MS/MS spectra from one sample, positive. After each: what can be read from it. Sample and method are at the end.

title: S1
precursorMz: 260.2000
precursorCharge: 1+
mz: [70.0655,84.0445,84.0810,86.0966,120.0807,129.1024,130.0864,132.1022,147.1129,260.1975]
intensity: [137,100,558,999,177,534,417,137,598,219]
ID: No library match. No formula scored well. Fragments with one fitting formula: 120.0807 C8H10N+, 86.0966 C5H12N+, 84.0810 C5H10N+, 84.0445 C4H6NO+, 70.0655 C4H8N+. Commonly read as 120.0807 (phenylalanine immonium), 86.0966 (leucine or isoleucine immonium), 84.0810 (lysine or pipecolate immonium), though other structures fit. tR 1.6 min.

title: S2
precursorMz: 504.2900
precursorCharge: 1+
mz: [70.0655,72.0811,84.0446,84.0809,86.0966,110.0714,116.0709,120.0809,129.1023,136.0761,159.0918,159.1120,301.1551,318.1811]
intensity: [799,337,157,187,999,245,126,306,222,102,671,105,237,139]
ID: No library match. Formula candidates: C27H42N3O4S+ (score 0.10, explains 96%). Fragments with one fitting formula: 159.0918 C10H11N2+, 136.0761 C8H10NO+, 120.0809 C8H10N+, 116.0709 C5H10NO2+, 110.0714 C5H8N3+, 86.0966 C5H12N+, 84.0809 C5H10N+, 84.0446 C4H6NO+, 72.0811 C4H10N+, 70.0655 C4H8N+. Commonly read as 159.0918 (tryptophan immonium), 120.0809 (phenylalanine immonium), 110.0714 (histidine immonium), though other structures fit. tR 3.3 min.

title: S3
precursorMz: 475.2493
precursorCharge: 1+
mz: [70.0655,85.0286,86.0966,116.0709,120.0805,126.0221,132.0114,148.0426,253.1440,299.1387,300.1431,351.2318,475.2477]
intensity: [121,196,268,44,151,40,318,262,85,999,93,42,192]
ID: Tentative composition C22H39N2O7S+. This scan alone may not settle the call. tR 3.8 min.
Peak formulas, by exact mass: m/z 70.0655 C4H8N+ | m/z 85.0286 C4H5O2+ | m/z 86.0966 C5H12N+ | m/z 116.0709 C5H10NO2+ | m/z 120.0805 C8H10N+ | m/z 126.0221 C2H8NO3S+ | m/z 132.0114 C4H6NO2S+ | m/z 148.0426 C5H10NO2S+ | m/z 253.1440 C14H21O4+ | m/z 351.2318 C16H35N2O4S+ | m/z 475.2477 C22H39N2O7S+ (precursor)

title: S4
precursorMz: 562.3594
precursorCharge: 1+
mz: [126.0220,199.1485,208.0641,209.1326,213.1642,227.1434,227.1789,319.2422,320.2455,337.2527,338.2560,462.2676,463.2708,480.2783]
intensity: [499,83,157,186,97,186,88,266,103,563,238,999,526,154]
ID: Tentative composition C28H53N2O7S+. What was isolated is the M+1 isotope of that ion. tR 4.1 min.

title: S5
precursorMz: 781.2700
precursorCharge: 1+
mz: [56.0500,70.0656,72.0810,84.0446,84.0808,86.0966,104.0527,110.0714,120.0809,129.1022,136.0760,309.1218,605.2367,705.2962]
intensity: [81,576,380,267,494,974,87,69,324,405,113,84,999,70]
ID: Likely formula C39H42N4O12 ([M+Na]+, ion C39H42N4NaO12+). Class: Tetrapyrroles and derivatives. Another ion of the same compound would help confirm this. tR 4.5 min.
Peak formulas, by exact mass: m/z 56.0500 C3H6N+ | m/z 70.0656 C4H8N+ | m/z 72.0810 C4H10N+ | m/z 84.0446 C4H6NO+ | m/z 84.0808 C5H10N+ | m/z 86.0966 C5H12N+ | m/z 110.0714 C5H8N3+ | m/z 120.0809 C8H10N+ | m/z 136.0760 C8H10NO+ | m/z 309.1218 C16H18N2NaO3+

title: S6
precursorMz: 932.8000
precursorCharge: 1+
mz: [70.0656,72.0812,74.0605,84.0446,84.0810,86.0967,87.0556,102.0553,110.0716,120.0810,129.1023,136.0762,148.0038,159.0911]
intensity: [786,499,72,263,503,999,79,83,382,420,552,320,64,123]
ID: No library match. No formula scored well. Fragments with one fitting formula: 136.0762 C8H10NO+, 120.0810 C8H10N+, 110.0716 C5H8N3+, 102.0553 C4H8NO2+, 87.0556 C3H7N2O+, 86.0967 C5H12N+, 84.0810 C5H10N+, 84.0446 C4H6NO+, 74.0605 C3H8NO+, 72.0812 C4H10N+, 70.0656 C4H8N+. Commonly read as 136.0762 (tyrosine immonium), 120.0810 (phenylalanine immonium), 110.0716 (histidine immonium), though other structures fit. tR 4.8 min.

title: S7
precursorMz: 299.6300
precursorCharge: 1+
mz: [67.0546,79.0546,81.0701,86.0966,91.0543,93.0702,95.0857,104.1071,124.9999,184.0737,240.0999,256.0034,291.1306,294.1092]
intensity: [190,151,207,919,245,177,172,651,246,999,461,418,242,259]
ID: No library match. No formula scored well. Fragments with one fitting formula: 95.0857 C7H11+, 93.0702 C7H9+, 91.0543 C7H7+, 86.0966 C5H12N+, 81.0701 C6H9+, 79.0546 C6H7+, 67.0546 C5H7+. Commonly read as 91.0543 (benzyl or tropylium), though other structures fit. tR 5.9 min.

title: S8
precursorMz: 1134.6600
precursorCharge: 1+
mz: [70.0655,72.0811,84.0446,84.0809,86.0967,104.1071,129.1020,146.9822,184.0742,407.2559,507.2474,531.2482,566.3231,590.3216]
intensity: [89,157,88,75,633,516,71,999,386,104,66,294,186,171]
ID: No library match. No formula scored well. Fragments with one fitting formula: 104.1071 C5H14NO+, 86.0967 C5H12N+, 84.0809 C5H10N+, 84.0446 C4H6NO+, 72.0811 C4H10N+, 70.0655 C4H8N+. Commonly read as 104.1071 (choline), though other structures fit. tR 5.9 min.

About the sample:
Sample origin: Mus musculus
Acquired on: Q Exactive
Sample metadata: material: jejunum; extract: methanol-water (1:1); method: reverse phase C18, positive ESI, Q Exactive
Title: ABX 3D Mouse Plates 1-16
Repository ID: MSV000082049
